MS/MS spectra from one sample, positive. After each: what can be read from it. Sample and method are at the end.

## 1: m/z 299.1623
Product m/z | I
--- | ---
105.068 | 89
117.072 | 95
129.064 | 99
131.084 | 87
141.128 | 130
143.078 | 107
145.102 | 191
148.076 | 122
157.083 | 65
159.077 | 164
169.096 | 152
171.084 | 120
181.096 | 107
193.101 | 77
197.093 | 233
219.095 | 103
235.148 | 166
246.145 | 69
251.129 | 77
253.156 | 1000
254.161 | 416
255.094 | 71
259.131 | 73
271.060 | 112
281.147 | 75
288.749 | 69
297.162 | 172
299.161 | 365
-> Losses from the precursor: CH2O2 to 253.156, CH2O2 + H2O to 235.148. The ion is C19H23O3+. Eluted at 3.7 min.

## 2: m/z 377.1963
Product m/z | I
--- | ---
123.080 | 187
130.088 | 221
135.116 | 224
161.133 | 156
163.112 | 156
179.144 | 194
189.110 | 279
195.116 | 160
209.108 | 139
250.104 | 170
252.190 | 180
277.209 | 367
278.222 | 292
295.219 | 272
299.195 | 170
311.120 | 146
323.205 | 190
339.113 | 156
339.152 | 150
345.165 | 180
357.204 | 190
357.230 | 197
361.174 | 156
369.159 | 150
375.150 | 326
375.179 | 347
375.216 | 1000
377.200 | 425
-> Small ions: 161.133 C12H17+. Formula: undetermined. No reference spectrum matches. Eluted at 3.9 min.

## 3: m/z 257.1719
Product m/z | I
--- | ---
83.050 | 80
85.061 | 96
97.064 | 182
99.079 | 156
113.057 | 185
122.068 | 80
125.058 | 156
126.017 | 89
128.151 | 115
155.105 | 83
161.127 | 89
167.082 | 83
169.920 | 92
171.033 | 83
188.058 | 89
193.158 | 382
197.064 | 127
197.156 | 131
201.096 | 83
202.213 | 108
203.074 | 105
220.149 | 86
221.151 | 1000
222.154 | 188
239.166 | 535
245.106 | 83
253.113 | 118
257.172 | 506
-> Losses from the precursor: 2 H2O to 221.151, CH2O2 + H2O to 193.158. Tentative composition C14H25O4+. A better scan would help confirm this. Eluted at 3.8 min.

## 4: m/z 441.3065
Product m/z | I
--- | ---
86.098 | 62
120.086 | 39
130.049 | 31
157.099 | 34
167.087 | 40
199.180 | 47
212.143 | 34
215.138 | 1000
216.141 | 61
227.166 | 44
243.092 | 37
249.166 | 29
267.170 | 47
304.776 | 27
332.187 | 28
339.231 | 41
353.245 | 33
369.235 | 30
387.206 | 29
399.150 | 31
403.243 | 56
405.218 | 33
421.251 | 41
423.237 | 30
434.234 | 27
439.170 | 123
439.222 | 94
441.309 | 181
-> Likely formula C22H40N4O5 ([M+H]+, ion C22H41N4O5+). A better scan would help confirm this. Eluted at 3.9 min.
Candidates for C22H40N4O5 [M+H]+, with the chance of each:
  CCC(C)C(NC(=O)C(N)CC(C)C)C(=O)N1CCCC1C(=O)NC(C(=O)O)C(C)C (in silico) (0.04)
  CC(C)CC(N)C(=O)NC(CC(C)C)C(=O)N1CCCC1C(=O)NC(C(=O)O)C(C)C (in silico) (0.03)
  CCC(C)C(N)C(=O)NC(CC(C)C)C(=O)N1CCCC1C(=O)NC(C(=O)O)C(C)C (in silico) (0.03)
  none of these (0.90)

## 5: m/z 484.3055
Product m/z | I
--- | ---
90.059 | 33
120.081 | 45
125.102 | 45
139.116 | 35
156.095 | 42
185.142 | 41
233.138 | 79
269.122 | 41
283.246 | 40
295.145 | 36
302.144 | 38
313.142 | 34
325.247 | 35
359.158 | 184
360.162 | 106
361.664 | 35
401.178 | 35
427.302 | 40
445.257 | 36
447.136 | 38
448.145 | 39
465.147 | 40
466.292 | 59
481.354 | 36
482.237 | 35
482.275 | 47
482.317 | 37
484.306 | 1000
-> Small ions: 120.081 C8H10N+. Possible markers: 120.081 (phenylalanine immonium). Formula: undetermined. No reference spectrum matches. Eluted at 3.9 min.

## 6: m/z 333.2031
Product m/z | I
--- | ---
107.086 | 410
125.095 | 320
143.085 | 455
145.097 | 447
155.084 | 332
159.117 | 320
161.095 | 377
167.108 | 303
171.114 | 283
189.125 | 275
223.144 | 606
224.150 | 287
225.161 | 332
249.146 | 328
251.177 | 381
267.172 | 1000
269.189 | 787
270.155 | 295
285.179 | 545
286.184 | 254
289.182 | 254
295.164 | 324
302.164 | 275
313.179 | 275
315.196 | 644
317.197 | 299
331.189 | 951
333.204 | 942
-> Losses from the precursor: CH2O2 + H2O to 269.189. Fragments: 315.196 C20H27O3+, 269.189 C19H25O+, 267.172 C19H23O+, 251.177 C19H23+, 143.085 C11H11+, 107.086 C8H11+. Likely formula C20H28O4 ([M+H]+, ion C20H29O4+). Eluted at 3.8 min.

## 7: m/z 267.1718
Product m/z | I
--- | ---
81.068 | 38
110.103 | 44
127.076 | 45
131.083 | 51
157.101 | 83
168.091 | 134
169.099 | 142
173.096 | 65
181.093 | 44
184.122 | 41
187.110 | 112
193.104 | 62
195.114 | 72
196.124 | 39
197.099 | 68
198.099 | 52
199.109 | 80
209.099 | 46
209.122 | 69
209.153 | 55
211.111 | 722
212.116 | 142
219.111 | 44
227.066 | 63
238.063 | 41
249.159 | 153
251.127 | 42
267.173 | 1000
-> Losses from the precursor: C4H8 to 211.111, C5H8 to 199.109. Tentative composition C19H23O+. A better scan would help confirm this. Eluted at 3.9 min.
Candidates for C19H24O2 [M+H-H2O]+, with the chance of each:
  Methyltrienolone, CC1(O)CCC2C3CCC4=CC(=O)CCC4=C3C=CC21C (0.19)
  none of these (0.81)

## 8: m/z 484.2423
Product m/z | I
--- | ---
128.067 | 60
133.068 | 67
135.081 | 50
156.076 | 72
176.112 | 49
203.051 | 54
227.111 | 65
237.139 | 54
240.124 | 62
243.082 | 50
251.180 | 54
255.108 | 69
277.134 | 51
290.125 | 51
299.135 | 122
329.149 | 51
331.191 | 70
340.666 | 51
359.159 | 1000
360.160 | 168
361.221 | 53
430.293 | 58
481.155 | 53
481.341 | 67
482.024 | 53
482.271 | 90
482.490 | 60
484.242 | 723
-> Tentative composition C26H34N3O6+. This ion alone may not settle the call. Eluted at 3.8 min.

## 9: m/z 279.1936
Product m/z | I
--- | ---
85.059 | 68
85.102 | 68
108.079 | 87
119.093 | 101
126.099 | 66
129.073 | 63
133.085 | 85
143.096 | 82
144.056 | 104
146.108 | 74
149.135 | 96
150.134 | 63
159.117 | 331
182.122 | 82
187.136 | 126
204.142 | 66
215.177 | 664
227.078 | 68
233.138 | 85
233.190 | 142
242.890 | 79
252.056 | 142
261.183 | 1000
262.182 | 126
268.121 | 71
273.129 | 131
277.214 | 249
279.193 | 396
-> Losses from the precursor: H2O to 261.183, CH2O2 to 233.190, CH2O2 + H2O to 215.177. Likely formula C17H26O3 ([M+H]+, ion C17H27O3+). Eluted at 3.9 min.

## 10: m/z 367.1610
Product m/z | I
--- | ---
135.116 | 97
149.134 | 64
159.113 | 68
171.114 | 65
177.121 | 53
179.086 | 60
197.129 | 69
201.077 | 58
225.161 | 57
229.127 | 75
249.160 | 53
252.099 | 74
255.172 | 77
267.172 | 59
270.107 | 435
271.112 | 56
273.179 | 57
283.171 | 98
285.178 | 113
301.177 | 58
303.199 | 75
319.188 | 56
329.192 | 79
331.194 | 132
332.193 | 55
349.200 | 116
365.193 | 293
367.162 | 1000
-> Tentative composition C19H24N2NaO4+. A better scan would help confirm this. Eluted at 3.8 min.

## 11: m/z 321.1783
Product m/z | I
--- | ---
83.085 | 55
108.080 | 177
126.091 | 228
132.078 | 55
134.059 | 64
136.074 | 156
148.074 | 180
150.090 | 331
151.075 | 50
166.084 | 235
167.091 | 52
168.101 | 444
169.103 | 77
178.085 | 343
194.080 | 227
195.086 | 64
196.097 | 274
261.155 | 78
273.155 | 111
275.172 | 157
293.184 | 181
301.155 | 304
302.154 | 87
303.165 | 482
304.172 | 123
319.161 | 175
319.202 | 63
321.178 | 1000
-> Losses from the precursor: CO to 293.184, CH2O2 to 275.172. Likely formula C17H24N2O4 ([M+H]+, ion C17H25N2O4+). Eluted at 3.7 min.

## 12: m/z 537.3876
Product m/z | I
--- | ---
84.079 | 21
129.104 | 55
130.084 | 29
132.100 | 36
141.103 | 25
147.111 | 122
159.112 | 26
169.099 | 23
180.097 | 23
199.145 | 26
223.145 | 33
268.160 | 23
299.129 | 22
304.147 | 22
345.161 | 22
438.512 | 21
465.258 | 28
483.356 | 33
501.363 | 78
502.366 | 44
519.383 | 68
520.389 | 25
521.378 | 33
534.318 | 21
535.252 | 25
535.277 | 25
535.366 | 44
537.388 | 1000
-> Losses from the precursor: 3 H2O to 483.356. Main product ions: 519.383 C30H51N2O5+, 501.363 C30H49N2O4+, 223.145 C12H19N2O2+, 147.111 C6H15N2O2+. The ion is C30H53N2O6+. Eluted at 3.7 min.

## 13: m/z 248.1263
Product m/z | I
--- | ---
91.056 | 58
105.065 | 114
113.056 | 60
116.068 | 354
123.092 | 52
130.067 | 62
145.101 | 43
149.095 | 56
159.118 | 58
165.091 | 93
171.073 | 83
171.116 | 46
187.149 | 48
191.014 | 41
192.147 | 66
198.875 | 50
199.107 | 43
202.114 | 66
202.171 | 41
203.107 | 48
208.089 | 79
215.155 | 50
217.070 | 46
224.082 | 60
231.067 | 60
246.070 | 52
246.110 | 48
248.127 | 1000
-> Losses from the precursor: CH3NO to 203.107. The ion is C14H18NO3+. A better scan would help confirm this. Eluted at 3.7 min.

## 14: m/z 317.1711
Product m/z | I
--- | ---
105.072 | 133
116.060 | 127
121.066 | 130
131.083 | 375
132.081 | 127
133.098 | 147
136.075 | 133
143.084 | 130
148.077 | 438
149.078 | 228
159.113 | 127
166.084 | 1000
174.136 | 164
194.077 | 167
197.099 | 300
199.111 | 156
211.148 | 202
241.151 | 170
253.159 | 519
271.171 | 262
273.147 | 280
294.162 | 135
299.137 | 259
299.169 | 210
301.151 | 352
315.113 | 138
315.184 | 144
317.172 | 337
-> Tentative composition C19H25O4+. This ion alone may not settle the call. Some main peaks are unassigned, so the spectrum may be mixed. Eluted at 3.7 min.

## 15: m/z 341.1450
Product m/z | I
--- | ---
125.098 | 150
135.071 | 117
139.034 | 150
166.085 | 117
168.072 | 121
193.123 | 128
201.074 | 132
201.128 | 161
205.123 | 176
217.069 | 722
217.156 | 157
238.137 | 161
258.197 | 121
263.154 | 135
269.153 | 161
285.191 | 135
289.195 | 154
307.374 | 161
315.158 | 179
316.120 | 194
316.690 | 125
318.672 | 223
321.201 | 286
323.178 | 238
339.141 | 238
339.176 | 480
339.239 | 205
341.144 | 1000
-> Tentative composition C17H22N2NaO4+. This ion alone may not settle the call. Eluted at 3.6 min.

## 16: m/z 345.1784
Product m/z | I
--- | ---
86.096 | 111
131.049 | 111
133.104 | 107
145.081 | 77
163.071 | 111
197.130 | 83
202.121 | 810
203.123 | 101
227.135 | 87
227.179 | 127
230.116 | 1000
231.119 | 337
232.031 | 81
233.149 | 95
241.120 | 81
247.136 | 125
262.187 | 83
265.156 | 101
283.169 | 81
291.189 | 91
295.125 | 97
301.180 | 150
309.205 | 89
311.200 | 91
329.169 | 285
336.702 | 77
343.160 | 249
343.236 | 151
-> Assigned ions: 230.116 C14H16NO2+, 227.179 C17H23+, 202.121 C13H16NO+, 86.096 C5H12N+. Tentative composition C19H25N2O4+. Eluted at 3.7 min.

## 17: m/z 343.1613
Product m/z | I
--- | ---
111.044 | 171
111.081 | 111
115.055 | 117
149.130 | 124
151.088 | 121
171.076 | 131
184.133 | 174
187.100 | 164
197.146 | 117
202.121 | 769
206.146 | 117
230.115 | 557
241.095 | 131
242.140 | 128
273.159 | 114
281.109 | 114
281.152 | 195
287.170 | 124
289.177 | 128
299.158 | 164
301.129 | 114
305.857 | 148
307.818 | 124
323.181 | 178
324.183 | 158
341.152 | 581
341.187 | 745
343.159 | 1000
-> Likely formula C17H24N2O4 ([M+Na]+, ion C17H24N2NaO4+). This ion alone may not settle the call. Eluted at 3.7 min.

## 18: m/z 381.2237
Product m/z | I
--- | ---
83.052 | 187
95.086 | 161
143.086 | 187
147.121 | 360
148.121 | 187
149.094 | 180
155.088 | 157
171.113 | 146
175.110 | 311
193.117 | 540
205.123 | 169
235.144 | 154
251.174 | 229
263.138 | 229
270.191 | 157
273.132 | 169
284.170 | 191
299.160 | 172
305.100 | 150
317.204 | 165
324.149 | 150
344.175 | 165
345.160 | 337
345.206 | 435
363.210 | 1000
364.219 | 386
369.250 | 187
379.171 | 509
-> Losses from the precursor: 2 H2O to 345.206. Tentative composition C21H33O6+. A better scan would help confirm this. Some main peaks are unassigned, so the spectrum may be mixed. Eluted at 3.7 min.

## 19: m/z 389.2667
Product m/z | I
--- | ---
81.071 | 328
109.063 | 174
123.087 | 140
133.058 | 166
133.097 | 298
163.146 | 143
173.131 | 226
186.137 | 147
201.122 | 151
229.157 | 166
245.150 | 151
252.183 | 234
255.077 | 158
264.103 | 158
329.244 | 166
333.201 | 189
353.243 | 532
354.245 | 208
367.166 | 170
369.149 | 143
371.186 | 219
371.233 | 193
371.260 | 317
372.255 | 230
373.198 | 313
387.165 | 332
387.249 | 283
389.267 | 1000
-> Losses from the precursor: H2O to 371.260, C2H4O2 to 329.244. Tentative composition C24H37O4+. Some main peaks are unassigned, so the spectrum may be mixed. Eluted at 3.8 min.

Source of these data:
Species: Mus musculus
MS platform: maXis
Preparation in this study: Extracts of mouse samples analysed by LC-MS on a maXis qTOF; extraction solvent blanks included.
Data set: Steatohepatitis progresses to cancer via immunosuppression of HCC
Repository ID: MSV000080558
